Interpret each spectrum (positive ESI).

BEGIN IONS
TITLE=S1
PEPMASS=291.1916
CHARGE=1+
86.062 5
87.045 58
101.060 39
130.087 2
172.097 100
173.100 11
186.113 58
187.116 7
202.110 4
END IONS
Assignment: Ranked ion formulas (unconfirmed): C13H27N2O5+ 0.40. Fragments with one fitting formula: 101.060 C5H9O2+, 87.045 C4H7O2+. Eluted at 139 s.

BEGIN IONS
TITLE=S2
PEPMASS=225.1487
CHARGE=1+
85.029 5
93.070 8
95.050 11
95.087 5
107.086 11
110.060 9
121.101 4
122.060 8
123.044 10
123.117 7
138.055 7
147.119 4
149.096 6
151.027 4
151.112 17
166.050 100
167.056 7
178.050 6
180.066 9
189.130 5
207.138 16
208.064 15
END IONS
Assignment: Ion formula C13H21O3+; adduct and structure open. A better scan would help confirm this. Some main peaks are unassigned, so the spectrum may be mixed. Eluted at 139 s.

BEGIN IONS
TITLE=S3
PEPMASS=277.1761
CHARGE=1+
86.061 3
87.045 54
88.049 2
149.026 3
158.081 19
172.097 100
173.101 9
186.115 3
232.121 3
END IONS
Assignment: Tentative composition C12H25N2O5+. (p = 0.90). Eluted at 140 s.
Assigned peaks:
- 87.045 C4H7O2+
- 158.081 C7H12NO3+
- 172.097 C8H14NO3+

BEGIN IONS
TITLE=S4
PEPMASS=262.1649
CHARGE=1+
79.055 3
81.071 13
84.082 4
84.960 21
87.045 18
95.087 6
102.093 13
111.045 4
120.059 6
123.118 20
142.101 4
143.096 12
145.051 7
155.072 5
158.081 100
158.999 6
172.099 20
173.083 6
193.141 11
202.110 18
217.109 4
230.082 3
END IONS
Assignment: Tentative composition C12H24NO5+. Eluted at 140 s.

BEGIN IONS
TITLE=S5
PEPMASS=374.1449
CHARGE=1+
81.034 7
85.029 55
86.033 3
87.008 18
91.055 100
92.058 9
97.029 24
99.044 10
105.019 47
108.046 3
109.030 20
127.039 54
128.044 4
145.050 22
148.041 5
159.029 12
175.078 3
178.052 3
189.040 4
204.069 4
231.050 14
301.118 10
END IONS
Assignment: Tentatively O=C(O)CC(=O)OCC1OC(OCc2ccccc2)C(O)C(O)C1O or a related isomer (C16H20O9, [M+NH4]+). Class: Organooxygen compounds. (p = 0.55). Eluted at 140 s.
Assigned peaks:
- 81.034 C5H5O+
- 85.029 C4H5O2+
- 87.008 C3H3O3+
- 91.055 C7H7+
- 97.029 C5H5O2+
- 99.044 C5H7O2+
- 105.019 C3H5O4+
- 127.039 C6H7O3+
- 145.050 C6H9O4+
- 159.029 C6H7O5+
- 189.040 C7H9O6+
- 231.050 C9H11O7+
Structure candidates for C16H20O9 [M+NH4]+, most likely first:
- 0.55 O=C(O)CC(=O)OCC1OC(OCc2ccccc2)C(O)C(O)C1O
- 0.45 something else

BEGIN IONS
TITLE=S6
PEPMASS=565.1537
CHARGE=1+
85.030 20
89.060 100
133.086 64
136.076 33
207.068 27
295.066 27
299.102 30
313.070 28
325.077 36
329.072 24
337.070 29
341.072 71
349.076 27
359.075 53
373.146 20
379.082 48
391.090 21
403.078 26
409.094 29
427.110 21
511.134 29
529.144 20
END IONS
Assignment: C26H29O14+; most likely C26H28O14 as [M+H]+. No structure assigned. A better scan would help confirm this. (p = 0.88). Eluted at 141 s.
Assigned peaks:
- 89.060 C4H9O2+
- 133.086 C6H13O3+
- 295.066 C10H15O10+
- 313.070 C17H13O6+
- 325.077 C11H17O11+
- 329.072 C10H17O12+
- 337.070 C19H13O6+
- 341.072 C11H17O12+
- 349.076 C13H17O11+
- 359.075 C18H15O8+
- 373.146 C24H21O4+
- 391.090 C15H19O12+
- 427.110 C15H23O14+
Structure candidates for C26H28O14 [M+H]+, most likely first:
- 0.15 CC1OC(c2c(O)c(C3OCC(O)C(O)C3O)c3oc(-c4ccc(O)c(O)c4)cc(=O)c3c2O)C(O)C(O)C1O
- 0.03 CC1OC(c2c(O)c(C3OCC(O)C(O)C3O)c(O)c3c(=O)cc(-c4ccc(O)c(O)c4)oc23)C(O)C(O)C1O
- 0.82 something else

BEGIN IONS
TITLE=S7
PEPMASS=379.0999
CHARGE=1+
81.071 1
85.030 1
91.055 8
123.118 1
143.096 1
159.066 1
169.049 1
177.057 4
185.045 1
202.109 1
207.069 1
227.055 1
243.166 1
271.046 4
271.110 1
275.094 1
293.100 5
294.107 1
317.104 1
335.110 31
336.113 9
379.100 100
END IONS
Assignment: Tentatively O=C(O)CC(=O)OCC1OC(OCc2ccccc2)C(O)C(O)C1O or a related isomer (C16H20O9, [M+Na]+). (p = 0.65). Eluted at 142 s.
Assigned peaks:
- 91.055 C7H7+
- 227.055 C10H11O6+
- 271.046 C11H11O8+
- 293.100 C13H18NaO6+ (C3H2O3 lost)
- 335.110 C15H20NaO7+ (CO2 lost)
- 379.100 C16H20NaO9+ (precursor)
Structure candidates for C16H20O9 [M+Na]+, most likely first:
- 0.65 O=C(O)CC(=O)OCC1OC(OCc2ccccc2)C(O)C(O)C1O
- 0.03 Cc1ccc(OC2OC(COC(=O)CC(=O)O)C(O)C(O)C2O)cc1 (in silico)
- 0.32 something else

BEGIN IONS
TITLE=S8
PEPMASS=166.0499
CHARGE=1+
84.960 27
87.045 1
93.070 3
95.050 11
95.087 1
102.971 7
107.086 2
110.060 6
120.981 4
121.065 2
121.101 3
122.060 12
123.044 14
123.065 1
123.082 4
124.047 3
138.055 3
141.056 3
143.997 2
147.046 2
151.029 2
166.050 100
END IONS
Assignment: Ion formula C8H8NO3+; adduct and structure open. Eluted at 144 s.

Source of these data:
Organism: Zea mays
Mass spectrometer: Q-Exactive
Health: infected
Method: Q-Exactive LC-MS/MS
Study: 3D-Maize I
MassIVE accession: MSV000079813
